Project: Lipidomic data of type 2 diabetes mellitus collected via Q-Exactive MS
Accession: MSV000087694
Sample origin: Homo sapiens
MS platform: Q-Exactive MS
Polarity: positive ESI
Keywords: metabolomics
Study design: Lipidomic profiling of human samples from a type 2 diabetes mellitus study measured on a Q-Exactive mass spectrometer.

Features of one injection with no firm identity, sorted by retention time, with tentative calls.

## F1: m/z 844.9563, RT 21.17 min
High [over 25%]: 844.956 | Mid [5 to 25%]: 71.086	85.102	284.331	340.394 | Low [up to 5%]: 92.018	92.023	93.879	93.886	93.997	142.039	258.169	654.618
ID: Fragments with one fitting formula: 85.102 C6H13+, 71.086 C5H11+.

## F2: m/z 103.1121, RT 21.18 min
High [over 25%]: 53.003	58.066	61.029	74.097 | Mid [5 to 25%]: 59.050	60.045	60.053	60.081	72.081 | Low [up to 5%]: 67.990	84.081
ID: Fragments with one fitting formula: 74.097 C4H12N+, 72.081 C4H10N+, 60.081 C3H10N+.

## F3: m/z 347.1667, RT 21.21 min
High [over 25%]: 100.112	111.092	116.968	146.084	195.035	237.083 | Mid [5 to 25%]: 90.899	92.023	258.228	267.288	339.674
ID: Fragments with one fitting formula: 111.092 C6H11N2+, 100.112 C6H14N+.

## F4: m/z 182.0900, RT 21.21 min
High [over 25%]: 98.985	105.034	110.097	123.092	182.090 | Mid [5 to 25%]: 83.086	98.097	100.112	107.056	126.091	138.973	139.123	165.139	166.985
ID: Ion formula C6H13N3NaO2+; adduct and structure open. Another ion of the same compound would help confirm this.

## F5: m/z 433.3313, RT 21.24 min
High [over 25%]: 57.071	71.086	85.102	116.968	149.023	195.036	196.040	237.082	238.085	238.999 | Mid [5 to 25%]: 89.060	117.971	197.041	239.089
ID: [M+H]+ of C27H44O4; a weak lead is 1-O-decyl 2-O-(7-methyloctyl) benzene-1,2-dicarboxylate, CCCCCCCCCCOC(=O)c1ccccc1C(=O)OCCCCCCC(C)C or something close to it. Some main peaks are unassigned, so the spectrum may be mixed.

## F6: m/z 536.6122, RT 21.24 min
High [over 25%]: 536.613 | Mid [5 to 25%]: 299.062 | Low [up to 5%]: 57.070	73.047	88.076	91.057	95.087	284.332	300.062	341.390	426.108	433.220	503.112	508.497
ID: Tentative composition C37H78N+. This scan alone may not settle the call.

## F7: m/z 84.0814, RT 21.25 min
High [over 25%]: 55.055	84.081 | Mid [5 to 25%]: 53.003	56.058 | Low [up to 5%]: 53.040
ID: Tentative composition C5H10N+. Confidence 0.85.
Peaks: 55.055: C4H7+ loss of CH3N | 84.081: precursor

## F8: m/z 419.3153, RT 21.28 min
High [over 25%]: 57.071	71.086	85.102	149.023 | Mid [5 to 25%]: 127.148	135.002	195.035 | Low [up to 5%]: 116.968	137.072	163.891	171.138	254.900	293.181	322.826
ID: Likely formula C26H42O4 ([M+H]+, ion C26H43O4+). Likely class: Benzene and substituted derivatives. Confidence 0.97.
Peaks: 57.071: C4H9+ | 71.086: C5H11+ | 85.102: C6H13+ | 127.148: C9H19+ | 149.023: C8H5O3+ | 171.138: C10H19O2+
Possible structures for C26H42O4 [M+H]+ (probability): Diisononyl phthalate, CC(C)CCCCCCOC(=O)c1ccccc1C(=O)OCCCCCCC(C)C 30% | Bis(3,5,5-trimethylhexyl) phthalate, CC(CCOC(=O)c1ccccc1C(=O)OCCC(C)CC(C)(C)C)CC(C)(C)C 5% | bis(2,4-dimethylheptyl) benzene-1,2-dicarboxylate, CCCC(C)CC(C)COC(=O)c1ccccc1C(=O)OCC(C)CC(C)CCC 3% | other 62%

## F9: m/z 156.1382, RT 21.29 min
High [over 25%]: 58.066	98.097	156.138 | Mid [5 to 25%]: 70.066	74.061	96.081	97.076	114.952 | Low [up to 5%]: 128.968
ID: Tentatively Triacetonamine, CC1(C)CC(=O)CC(C)(C)N1 (C9H17NO, [M+H]+). Confidence 0.65.
Peaks: 58.066: C3H8N+ loss of C6H10O | 70.066: C4H8N+ loss of C5H10O | 74.061: C3H8NO+ loss of C6H10 | 96.081: C6H10N+ loss of C3H8O | 98.097: C6H12N+ loss of C3H6O | 156.138: precursor
Possible structures for C9H17NO [M+H]+ (probability): Triacetonamine, CC1(C)CC(=O)CC(C)(C)N1 65% | other 35%

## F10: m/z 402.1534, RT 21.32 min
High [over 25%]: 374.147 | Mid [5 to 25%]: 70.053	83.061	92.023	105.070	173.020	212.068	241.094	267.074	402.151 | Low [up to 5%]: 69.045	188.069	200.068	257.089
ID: Fragments with one fitting formula: 105.070 C8H9+, 83.061 C4H7N2+. Tentative formulas, best first: C15H22ClN9NaO+ (97% of fragment height).

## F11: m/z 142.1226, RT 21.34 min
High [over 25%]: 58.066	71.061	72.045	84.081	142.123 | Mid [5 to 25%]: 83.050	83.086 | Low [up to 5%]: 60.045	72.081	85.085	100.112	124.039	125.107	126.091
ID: Ion formula C8H16NO+; adduct and structure open. Confidence 1.00.
Peaks: 58.066: C3H8N+ loss of C5H8O | 60.045: C2H6NO+ loss of C6H10 | 72.045: C3H6NO+ loss of C5H10 | 83.050: C5H7O+ loss of C3H9N | 83.086: C6H11+ loss of C2H5NO | 84.081: C5H10N+ loss of C3H6O | 100.112: C6H14N+ loss of C2H2O | 126.091: C7H12NO+ loss of CH4 | 142.123: precursor

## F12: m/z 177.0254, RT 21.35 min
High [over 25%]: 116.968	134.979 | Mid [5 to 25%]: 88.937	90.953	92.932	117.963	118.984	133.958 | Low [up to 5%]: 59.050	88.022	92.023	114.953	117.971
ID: Likely inorganic or metal-containing ion. Confidence 0.80.

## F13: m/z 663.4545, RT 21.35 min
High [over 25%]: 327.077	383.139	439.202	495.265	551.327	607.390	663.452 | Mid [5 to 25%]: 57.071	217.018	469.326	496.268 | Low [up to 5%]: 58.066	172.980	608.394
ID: Ion formula C42H64O4P+; adduct and structure open.

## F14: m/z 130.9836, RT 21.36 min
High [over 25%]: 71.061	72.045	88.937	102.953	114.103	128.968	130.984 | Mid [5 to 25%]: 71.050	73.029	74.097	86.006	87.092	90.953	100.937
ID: Mass differences fit C2H4 to 102.953, C3H6 to 88.937.

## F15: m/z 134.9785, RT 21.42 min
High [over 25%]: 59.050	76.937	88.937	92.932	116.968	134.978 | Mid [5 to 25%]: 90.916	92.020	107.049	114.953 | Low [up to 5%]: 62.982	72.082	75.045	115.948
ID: Likely inorganic or metal-containing ion. Confidence 0.80.

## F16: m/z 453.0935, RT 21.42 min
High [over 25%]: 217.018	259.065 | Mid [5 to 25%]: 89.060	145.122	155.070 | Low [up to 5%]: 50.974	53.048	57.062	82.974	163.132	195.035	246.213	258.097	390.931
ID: Fragments with one fitting formula: 155.070 C8H11O3+, 89.060 C4H9O2+.

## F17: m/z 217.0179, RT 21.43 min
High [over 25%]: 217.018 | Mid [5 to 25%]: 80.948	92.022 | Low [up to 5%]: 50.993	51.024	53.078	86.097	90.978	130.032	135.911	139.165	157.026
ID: Likely inorganic or metal-containing ion. This scan alone may not settle the call. Confidence 0.78.

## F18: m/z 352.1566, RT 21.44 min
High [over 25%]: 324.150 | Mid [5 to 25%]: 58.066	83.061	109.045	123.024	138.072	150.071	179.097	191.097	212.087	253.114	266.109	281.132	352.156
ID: Fragments with one fitting formula: 83.061 C4H7N2+.

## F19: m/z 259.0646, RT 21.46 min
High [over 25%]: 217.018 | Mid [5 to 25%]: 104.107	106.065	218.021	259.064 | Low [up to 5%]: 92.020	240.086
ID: Mass differences fit C3H6 to 217.018. Tentative formulas, best first: C12H11N4OS+ (50% of fragment height). If right, neutral C12H10N4OS, [M+H]+. Under C12H11N4OS+: peaks explained: 217.018 C9H5N4OS+, 106.065 C7H8N+.

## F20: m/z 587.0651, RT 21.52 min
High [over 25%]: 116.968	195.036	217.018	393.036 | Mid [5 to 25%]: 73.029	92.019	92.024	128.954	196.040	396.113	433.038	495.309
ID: Fragments with one fitting formula: 92.024 C4H2N3+, 73.029 C3H5O2+.

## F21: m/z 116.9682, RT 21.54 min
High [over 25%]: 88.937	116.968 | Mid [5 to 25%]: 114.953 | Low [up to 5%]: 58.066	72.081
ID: Likely inorganic or metal-containing ion. Confidence 0.80.

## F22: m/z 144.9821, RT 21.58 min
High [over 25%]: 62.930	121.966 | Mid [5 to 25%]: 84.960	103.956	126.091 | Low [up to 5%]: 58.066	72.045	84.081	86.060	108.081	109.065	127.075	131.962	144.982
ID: Likely inorganic or metal-containing ion. This scan alone may not settle the call. Confidence 0.78.

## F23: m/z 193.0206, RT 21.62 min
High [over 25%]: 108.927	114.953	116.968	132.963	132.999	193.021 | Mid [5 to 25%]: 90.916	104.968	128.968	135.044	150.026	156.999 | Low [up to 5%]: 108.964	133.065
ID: Mass differences fit 2 H2O to 156.999, C2H4O2 to 132.999.

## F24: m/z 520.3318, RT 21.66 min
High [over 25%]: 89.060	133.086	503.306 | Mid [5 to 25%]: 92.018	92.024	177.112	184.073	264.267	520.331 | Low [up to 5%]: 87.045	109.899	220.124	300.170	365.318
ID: Tentatively undecaethylene glycol, OCCOCCOCCOCCOCCOCCOCCOCCOCCOCCOCCO (C22H46O12, [M+NH4]+). Likely class: Organooxygen compounds. Confidence 0.60.
Peaks: 87.045: C4H7O2+ | 89.060: C4H9O2+ | 133.086: C6H13O3+ | 503.306: C22H47O12+ loss of NH3 | 520.331: precursor
Possible structures for C22H46O12 [M+NH4]+ (probability): undecaethylene glycol, OCCOCCOCCOCCOCCOCCOCCOCCOCCOCCOCCO 60% | other 40%

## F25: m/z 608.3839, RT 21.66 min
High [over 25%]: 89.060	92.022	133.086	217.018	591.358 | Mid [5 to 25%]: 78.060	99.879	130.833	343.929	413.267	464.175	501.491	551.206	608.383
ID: [M+NH4]+ of C26H54O14; probably HO-PEG13-OH, OCCOCCOCCOCCOCCOCCOCCOCCOCCOCCOCCOCCOCCO or a near isomer. Likely class: Organooxygen compounds. Confidence 0.82.
Peaks: 89.060: C4H9O2+ | 133.086: C6H13O3+ | 591.358: C26H55O14+ loss of NH3 | 608.383: precursor
Possible structures for C26H54O14 [M+NH4]+ (probability): HO-PEG13-OH, OCCOCCOCCOCCOCCOCCOCCOCCOCCOCCOCCOCCOCCO 35% | other 65%

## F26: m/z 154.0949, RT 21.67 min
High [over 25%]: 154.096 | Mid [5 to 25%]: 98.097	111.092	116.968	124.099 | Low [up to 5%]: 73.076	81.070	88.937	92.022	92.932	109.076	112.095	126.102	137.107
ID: Ion formula C5H13N3NaO+; adduct and structure open. Another ion of the same compound would help confirm this.

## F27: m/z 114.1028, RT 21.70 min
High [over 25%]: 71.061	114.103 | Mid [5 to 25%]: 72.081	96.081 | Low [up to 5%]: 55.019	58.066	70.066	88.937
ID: Likely formula C5H11N3 ([M+H]+, ion C5H12N3+). Confidence 0.72.
Peaks: 71.061: C3H7N2+ loss of C2H5N | 72.081: C4H10N+ loss of CH2N2 | 114.103: precursor

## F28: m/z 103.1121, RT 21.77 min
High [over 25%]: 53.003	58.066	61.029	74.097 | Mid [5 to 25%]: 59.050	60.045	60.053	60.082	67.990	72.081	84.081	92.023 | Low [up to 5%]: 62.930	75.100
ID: Fragments with one fitting formula: 74.097 C4H12N+, 72.081 C4H10N+.

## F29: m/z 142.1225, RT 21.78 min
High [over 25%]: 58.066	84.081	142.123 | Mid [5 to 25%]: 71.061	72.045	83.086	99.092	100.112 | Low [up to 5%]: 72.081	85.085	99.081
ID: Likely formula C8H15NO ([M+H]+, ion C8H16NO+). Confidence 0.72.
Peaks: 58.066: C3H8N+ loss of C5H8O | 72.045: C3H6NO+ loss of C5H10 | 83.086: C6H11+ loss of C2H5NO | 84.081: C5H10N+ loss of C3H6O | 100.112: C6H14N+ loss of C2H2O | 142.123: precursor
